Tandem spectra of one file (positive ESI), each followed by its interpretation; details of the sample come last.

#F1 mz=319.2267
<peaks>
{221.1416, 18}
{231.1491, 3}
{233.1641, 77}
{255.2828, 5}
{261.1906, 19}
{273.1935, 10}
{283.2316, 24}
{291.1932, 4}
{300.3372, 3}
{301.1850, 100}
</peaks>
Tentative composition C20H31O3+. Much of the strong signal is not assigned to this ion. Retention time: 282 s.

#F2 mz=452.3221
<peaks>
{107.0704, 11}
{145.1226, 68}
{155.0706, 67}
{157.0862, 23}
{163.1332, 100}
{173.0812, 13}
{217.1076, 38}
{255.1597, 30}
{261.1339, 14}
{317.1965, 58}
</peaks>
[M+NH4]+ of C22H42O8, probably Bis[2-(2-butoxyethoxy)ethyl] hexandioate, CCCCOCCOCCOC(=O)CCCCC(=O)OCCOCCOCCCC. (p = 0.72). Retention time: 294 s.
Candidates for C22H42O8 [M+NH4]+, with the chance of each: Bis[2-(2-butoxyethoxy)ethyl] hexandioate, CCCCOCCOCCOC(=O)CCCCC(=O)OCCOCCOCCCC 0.72 | bis[2-[2-(2-methylpropoxy)ethoxy]ethyl] hexanedioate, CC(C)COCCOCCOC(=O)CCCCC(=O)OCCOCCOCC(C)C 0.07 | bis[2-(2-butoxyethoxy)ethyl] 3-methylpentanedioate, CCCCOCCOCCOC(=O)CC(C)CC(=O)OCCOCCOCCCC 0.03 | not listed 0.18
Peaks: m/z 217.1076 C10H17O5+ | m/z 173.0812 C8H13O4+ | m/z 163.1332 C8H19O3+ | m/z 157.0862 C8H13O3+ | m/z 155.0706 C8H11O3+ | m/z 145.1226 C8H17O2+ | m/z 107.0704 C4H11O3+

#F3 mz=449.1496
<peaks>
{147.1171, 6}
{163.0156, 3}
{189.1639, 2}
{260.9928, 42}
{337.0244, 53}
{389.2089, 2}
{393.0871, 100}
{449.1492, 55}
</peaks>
Losses from the precursor: C4H8 to 393.0871. Low-mass fragments fit 147.1171 C11H15+. Formula candidates: C19H31O8P2+ 0.33. Retention time: 299 s.

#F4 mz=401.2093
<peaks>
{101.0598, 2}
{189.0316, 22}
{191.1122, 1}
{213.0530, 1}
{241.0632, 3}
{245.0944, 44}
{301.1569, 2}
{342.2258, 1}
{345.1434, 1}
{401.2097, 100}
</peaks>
Formula candidates: C20H34O6P+ 0.54. Assuming C20H34O6P+: fragments: 301.1569 C15H26O4P+, 245.0944 C11H18O4P+, 241.0632 C11H14O4P+, 189.0316 C7H10O4P+, 101.0598 C5H9O2+. Retention time: 300 s.

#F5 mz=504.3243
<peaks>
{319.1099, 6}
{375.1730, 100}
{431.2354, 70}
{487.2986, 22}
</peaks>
Tentative composition C29H47NO4P+. (p = 0.59). Retention time: 305 s.
Candidates for C29H43O4P [M+NH4]+, with the chance of each: CC(C)(C)c1cc2c(c(C(C)(C)C)c1)OP(=O)(O)Oc1c(cc(C(C)(C)C)cc1C(C)(C)C)C2 0.47 | not listed 0.53
Peaks: m/z 487.2986 C29H44O4P+ (loss of NH3) | m/z 431.2354 C25H36O4P+ (loss of C4H11N) | m/z 375.1730 C21H28O4P+ | m/z 319.1099 C17H20O4P+

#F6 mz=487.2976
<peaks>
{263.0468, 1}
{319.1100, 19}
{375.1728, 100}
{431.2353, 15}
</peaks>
[M+H]+ of C29H43O4P; best candidate, uncertain: CC(C)(C)c1cc2c(c(C(C)(C)C)c1)OP(=O)(O)Oc1c(cc(C(C)(C)C)cc1C(C)(C)C)C2. Likely class: Organic phosphoric acids and derivatives. (p = 0.54). Retention time: 306 s.
Candidates for C29H43O4P [M+H]+, with the chance of each: CC(C)(C)c1cc2c(c(C(C)(C)C)c1)OP(=O)(O)Oc1c(cc(C(C)(C)C)cc1C(C)(C)C)C2 0.54 | CC(C)(C)c1ccc2c(C(C)(C)C)c1Cc1c(C(C)(C)C)ccc(c1C(C)(C)C)OP(=O)(O)O2 0.04 | COP1(=O)Oc2c(cc(C(C)(C)C)cc2C(C)(C)C)-c2cc(C(C)(C)C)cc(C(C)(C)C)c2O1 0.04 | CC(C)(C)c1cc2c(c(C(C)(C)C)c1)Cc1c(cc(C(C)(C)C)cc1C(C)(C)C)OP(=O)(O)O2 0.04 | not listed 0.34
Peaks: m/z 431.2353 C25H36O4P+ (loss of C4H8) | m/z 375.1728 C21H28O4P+ | m/z 319.1100 C17H20O4P+

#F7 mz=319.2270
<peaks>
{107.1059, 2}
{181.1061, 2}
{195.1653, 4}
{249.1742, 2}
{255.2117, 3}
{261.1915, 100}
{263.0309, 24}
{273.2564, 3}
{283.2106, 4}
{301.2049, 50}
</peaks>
Composition C20H31O3+; not identified further. This scan alone may not settle the call. Much of the strong signal is not assigned to this ion. Retention time: 308 s.

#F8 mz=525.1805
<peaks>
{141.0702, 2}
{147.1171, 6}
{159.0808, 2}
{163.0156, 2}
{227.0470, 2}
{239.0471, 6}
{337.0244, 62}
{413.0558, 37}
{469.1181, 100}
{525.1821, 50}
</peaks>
Tentative composition C25H35O8P2+. (p = 0.67). Retention time: 310 s.
Candidates for C25H34O8P2 [M+H]+, with the chance of each: CC(C)(C)c1ccc(OP2(=O)OCC3(COP(=O)(Oc4ccccc4)OC3)CO2)c(C(C)(C)C)c1 (in silico) 0.13 | not listed 0.87
Peaks: m/z 525.1821 precursor | m/z 469.1181 C21H27O8P2+ (loss of C4H8) | m/z 413.0558 C17H19O8P2+ | m/z 337.0244 C11H15O8P2+ | m/z 239.0471 C11H12O4P+ | m/z 147.1171 C11H15+

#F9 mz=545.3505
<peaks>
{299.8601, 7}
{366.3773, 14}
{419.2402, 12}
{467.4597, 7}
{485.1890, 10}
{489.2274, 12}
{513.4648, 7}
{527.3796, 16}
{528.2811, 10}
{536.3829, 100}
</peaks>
Tentative composition C31H50N2O4P+. Another ion of the same compound would help confirm this. Much of the strong signal is not assigned to this ion. Retention time: 316 s.

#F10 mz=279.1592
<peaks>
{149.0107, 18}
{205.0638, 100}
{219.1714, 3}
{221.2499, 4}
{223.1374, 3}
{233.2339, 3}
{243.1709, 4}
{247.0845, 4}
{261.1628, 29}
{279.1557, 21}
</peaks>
Composition C16H23O4+; not identified further. This scan alone may not settle the call. Much of the strong signal is not assigned to this ion. Retention time: 320 s.

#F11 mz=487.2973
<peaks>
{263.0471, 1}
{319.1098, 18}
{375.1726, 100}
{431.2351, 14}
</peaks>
[M+H]+ of C29H43O4P; best candidate, uncertain: CC(C)(C)c1cc2c(c(C(C)(C)C)c1)OP(=O)(O)Oc1c(cc(C(C)(C)C)cc1C(C)(C)C)C2. Likely class: Organic phosphoric acids and derivatives. (p = 0.54). Retention time: 328 s.
Candidates for C29H43O4P [M+H]+, with the chance of each: CC(C)(C)c1cc2c(c(C(C)(C)C)c1)OP(=O)(O)Oc1c(cc(C(C)(C)C)cc1C(C)(C)C)C2 0.54 | CC(C)(C)c1ccc2c(C(C)(C)C)c1Cc1c(C(C)(C)C)ccc(c1C(C)(C)C)OP(=O)(O)O2 0.04 | COP1(=O)Oc2c(cc(C(C)(C)C)cc2C(C)(C)C)-c2cc(C(C)(C)C)cc(C(C)(C)C)c2O1 0.04 | CC(C)(C)c1cc2c(c(C(C)(C)C)c1)Cc1c(cc(C(C)(C)C)cc1C(C)(C)C)OP(=O)(O)O2 0.04 | not listed 0.34
Peaks: m/z 431.2351 C25H36O4P+ (loss of C4H8) | m/z 375.1726 C21H28O4P+ | m/z 319.1098 C17H20O4P+

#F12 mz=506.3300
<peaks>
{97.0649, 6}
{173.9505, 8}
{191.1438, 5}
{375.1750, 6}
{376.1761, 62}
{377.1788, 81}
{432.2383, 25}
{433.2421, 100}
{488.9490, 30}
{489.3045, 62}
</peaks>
Tentative composition C29H47NO4P+. The selected precursor is its M+2 isotope peak. Retention time: 332 s.

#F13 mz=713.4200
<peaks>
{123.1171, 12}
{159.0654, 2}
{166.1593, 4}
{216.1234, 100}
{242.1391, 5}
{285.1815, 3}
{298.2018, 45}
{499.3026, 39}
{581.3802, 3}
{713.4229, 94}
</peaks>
Tentative composition C36H61N2O12+. (p = 0.67). Retention time: 335 s.
Peaks: m/z 713.4229 precursor | m/z 499.3026 C25H43N2O8+ | m/z 298.2018 C16H28NO4+ | m/z 242.1391 C12H20NO4+ | m/z 216.1234 C10H18NO4+ | m/z 166.1593 C11H20N+ | m/z 123.1171 C9H15+

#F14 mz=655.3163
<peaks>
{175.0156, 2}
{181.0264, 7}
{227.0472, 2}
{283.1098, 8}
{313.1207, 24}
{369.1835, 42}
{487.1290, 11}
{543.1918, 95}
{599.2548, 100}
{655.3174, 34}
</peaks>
Losses from the precursor: C4H8 to 599.2548. Formula candidates: C40H44N2NaO5+ 0.19. Retention time: 338 s.

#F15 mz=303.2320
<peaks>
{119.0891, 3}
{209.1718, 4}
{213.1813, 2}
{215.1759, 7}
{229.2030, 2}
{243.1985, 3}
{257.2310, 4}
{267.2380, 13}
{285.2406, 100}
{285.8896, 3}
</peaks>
Tentative composition C20H31O2+. This scan alone may not settle the call. Much of the strong signal is not assigned to this ion. Retention time: 353 s.

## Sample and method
Sample origin: Homo sapiens
MS platform: LTQ Velos ETD
Preparation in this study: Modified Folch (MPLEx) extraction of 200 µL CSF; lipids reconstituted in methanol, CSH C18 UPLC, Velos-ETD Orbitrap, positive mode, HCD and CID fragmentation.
Material: cerebrospinal fluid
Clinical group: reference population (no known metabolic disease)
Method: lipidomics LC-MS/MS positive mode
Data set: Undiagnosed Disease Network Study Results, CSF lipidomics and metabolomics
